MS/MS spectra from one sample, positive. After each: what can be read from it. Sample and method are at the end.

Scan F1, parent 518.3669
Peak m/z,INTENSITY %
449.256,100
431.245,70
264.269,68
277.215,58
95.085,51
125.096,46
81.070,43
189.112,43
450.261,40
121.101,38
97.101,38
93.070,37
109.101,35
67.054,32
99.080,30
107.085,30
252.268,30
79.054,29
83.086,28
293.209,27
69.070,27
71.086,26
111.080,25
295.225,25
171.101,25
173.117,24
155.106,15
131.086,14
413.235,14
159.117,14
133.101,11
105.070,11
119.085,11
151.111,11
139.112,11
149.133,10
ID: Fragments with one fitting formula: 159.117 C12H15+, 149.133 C11H17+, 139.112 C9H15O+, 133.101 C10H13+, 131.086 C10H11+, 121.101 C9H13+, 119.085 C9H11+, 109.101 C8H13+, 107.085 C8H11+, 105.070 C8H9+, 97.101 C7H13+, 95.085 C7H11+, 93.070 C7H9+, 83.086 C6H11+, 81.070 C6H9+, 79.054 C6H7+, 71.086 C5H11+, 69.070 C5H9+, 67.054 C5H7+. Observed at 5.0 min.

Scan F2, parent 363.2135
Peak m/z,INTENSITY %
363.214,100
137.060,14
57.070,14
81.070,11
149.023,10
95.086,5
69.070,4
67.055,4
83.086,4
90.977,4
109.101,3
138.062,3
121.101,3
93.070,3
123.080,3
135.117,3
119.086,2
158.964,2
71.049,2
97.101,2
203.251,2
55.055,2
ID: Tentative composition C19H32NaO5+. Another ion of the same compound would help confirm this. (p = 0.80). Observed at 5.0 min.
Annotated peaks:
- 55.055 C4H7+
- 57.070 C4H9+
- 67.055 C5H7+
- 69.070 C5H9+
- 71.049 C4H7O+
- 81.070 C6H9+
- 83.086 C6H11+
- 93.070 C7H9+
- 95.086 C7H11+
- 97.101 C7H13+
- 109.101 C8H13+
- 119.086 C9H11+
- 121.101 C9H13+
- 123.080 C8H11O+
- 135.117 C10H15+
- 137.060 C8H9O2+
- 149.023 C8H5O3+
- 363.214 C19H32NaO5+ (precursor)

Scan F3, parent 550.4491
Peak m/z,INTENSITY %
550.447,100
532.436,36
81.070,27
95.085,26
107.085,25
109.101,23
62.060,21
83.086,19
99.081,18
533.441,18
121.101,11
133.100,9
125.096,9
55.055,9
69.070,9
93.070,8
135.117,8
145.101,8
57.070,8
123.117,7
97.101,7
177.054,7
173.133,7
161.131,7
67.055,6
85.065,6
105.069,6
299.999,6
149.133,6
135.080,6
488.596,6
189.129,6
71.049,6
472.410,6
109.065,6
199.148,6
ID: Tentative composition C33H60NO5+. (p = 0.72). Observed at 5.1 min.
Annotated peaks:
- 55.055 C4H7+
- 57.070 C4H9+
- 62.060 C2H8NO+
- 67.055 C5H7+
- 69.070 C5H9+
- 71.049 C4H7O+
- 81.070 C6H9+
- 83.086 C6H11+
- 85.065 C5H9O+
- 93.070 C7H9+
- 95.085 C7H11+
- 97.101 C7H13+
- 99.081 C6H11O+
- 105.069 C8H9+
- 107.085 C8H11+
- 109.065 C7H9O+
- 109.101 C8H13+
- 121.101 C9H13+
- 123.117 C9H15+
- 125.096 C8H13O+
- 133.100 C10H13+
- 135.080 C9H11O+
- 135.117 C10H15+
- 145.101 C11H13+
- 149.133 C11H17+
- 161.131 C12H17+
- 173.133 C13H17+
- 177.054 C10H9O3+
- 189.129 C13H17O+
- 199.148 C15H19+
- 532.436 C33H58NO4+ loss of H2O
- 533.441 C33H59NO4+•
- 550.447 C33H60NO5+ (precursor)

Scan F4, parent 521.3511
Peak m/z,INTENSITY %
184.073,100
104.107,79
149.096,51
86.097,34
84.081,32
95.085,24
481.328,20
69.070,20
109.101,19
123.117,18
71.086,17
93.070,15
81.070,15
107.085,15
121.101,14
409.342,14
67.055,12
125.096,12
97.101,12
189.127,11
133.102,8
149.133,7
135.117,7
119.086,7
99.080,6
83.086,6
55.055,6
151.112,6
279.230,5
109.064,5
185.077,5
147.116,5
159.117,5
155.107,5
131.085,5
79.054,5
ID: Fragments with one fitting formula: 149.133 C11H17+, 135.117 C10H15+, 133.102 C10H13+, 123.117 C9H15+, 121.101 C9H13+, 119.086 C9H11+, 109.101 C8H13+, 107.085 C8H11+, 104.107 C5H14NO+, 97.101 C7H13+, 95.085 C7H11+, 93.070 C7H9+, 86.097 C5H12N+, 84.081 C5H10N+, 83.086 C6H11+, 81.070 C6H9+, 71.086 C5H11+, 69.070 C5H9+, 67.055 C5H7+, 55.055 C4H7+. Observed at 5.1 min.

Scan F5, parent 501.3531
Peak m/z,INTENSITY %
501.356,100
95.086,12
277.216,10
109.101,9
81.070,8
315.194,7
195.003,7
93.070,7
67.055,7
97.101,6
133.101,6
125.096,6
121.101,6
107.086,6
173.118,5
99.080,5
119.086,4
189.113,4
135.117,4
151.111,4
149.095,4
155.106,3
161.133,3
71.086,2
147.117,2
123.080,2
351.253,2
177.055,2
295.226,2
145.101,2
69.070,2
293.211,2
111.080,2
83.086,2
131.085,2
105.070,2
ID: Tentative composition C31H49O5+. A better scan would help confirm this. (p = 0.58). Observed at 5.2 min.
Annotated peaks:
- 67.055 C5H7+
- 69.070 C5H9+
- 71.086 C5H11+
- 81.070 C6H9+
- 83.086 C6H11+
- 93.070 C7H9+
- 95.086 C7H11+
- 97.101 C7H13+
- 99.080 C6H11O+
- 105.070 C8H9+
- 107.086 C8H11+
- 109.101 C8H13+
- 111.080 C7H11O+
- 119.086 C9H11+
- 121.101 C9H13+
- 123.080 C8H11O+
- 125.096 C8H13O+
- 131.085 C10H11+
- 133.101 C10H13+
- 135.117 C10H15+
- 145.101 C11H13+
- 147.117 C11H15+
- 149.095 C10H13O+
- 151.111 C10H15O+
- 155.106 C9H15O2+
- 161.133 C12H17+
- 173.118 C9H17O3+
- 177.055 C10H9O3+
- 189.113 C9H17O4+
- 277.216 C18H29O2+
- 293.211 C18H29O3+
- 295.226 C18H31O3+
- 315.194 C20H27O3+
- 351.253 C21H35O4+
- 501.356 C31H49O5+ (precursor)

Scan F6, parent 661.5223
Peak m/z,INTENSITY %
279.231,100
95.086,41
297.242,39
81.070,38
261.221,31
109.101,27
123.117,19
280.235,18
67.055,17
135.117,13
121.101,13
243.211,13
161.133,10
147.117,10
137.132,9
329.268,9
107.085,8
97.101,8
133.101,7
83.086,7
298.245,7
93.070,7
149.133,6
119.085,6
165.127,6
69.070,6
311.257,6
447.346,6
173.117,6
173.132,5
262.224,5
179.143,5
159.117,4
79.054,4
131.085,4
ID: Formula candidates: C37H73O9+ 0.55. If right, neutral C37H72O9, [M+H]+. Under C37H73O9+: fragment formulas: 329.268 C19H37O4+, 311.257 C19H35O3+, 297.242 C18H33O3+, 279.231 C18H31O2+, 261.221 C18H29O+, 243.211 C18H27+, 179.143 C12H19O+, 173.132 C13H17+, 173.117 C9H17O3+, 165.127 C11H17O+, 161.133 C12H17+, 159.117 C12H15+, 149.133 C11H17+, 147.117 C11H15+, 137.132 C10H17+, 135.117 C10H15+, 133.101 C10H13+, 131.085 C10H11+, 123.117 C9H15+, 121.101 C9H13+, 119.085 C9H11+, 109.101 C8H13+, 107.085 C8H11+, 97.101 C7H13+, 95.086 C7H11+, 93.070 C7H9+, 83.086 C6H11+, 81.070 C6H9+, 79.054 C6H7+, 69.070 C5H9+, 67.055 C5H7+. Observed at 5.2 min.

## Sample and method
Sample origin: Mus musculus
Acquired on: Q Exactive
Strain: C57BL/6N
Method: C18 UHPLC, Q Exactive, positive mode
Material: feces
Dataset: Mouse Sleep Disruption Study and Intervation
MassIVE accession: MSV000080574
